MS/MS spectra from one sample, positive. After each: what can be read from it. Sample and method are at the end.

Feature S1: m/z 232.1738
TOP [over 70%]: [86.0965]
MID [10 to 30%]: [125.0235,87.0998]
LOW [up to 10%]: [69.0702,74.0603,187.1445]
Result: [M+H]+ of C11H22N2O3; a weak lead is H-Ile-Val-OH, CCC(C)C(N)C(=O)NC(C(=O)O)C(C)C or something close to it. Likely class: Carboxylic acids and derivatives. The selected precursor is its M+1 isotope peak. Elutes at 0.7 min.

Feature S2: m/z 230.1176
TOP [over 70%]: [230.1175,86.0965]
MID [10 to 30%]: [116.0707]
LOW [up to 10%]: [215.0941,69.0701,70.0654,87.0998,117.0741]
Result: Ion C14H16NO2+, likely [M+H]+ of C14H15NO2; structure open. Elutes at 0.7 min.

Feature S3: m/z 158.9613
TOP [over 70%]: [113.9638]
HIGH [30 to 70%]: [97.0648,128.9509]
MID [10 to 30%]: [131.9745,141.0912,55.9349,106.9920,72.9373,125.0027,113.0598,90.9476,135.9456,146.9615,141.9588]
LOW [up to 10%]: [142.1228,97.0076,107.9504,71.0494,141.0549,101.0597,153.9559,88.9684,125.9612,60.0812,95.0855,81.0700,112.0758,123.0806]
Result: Reads as inorganic or metal-containing ion. Elutes at 0.7 min.
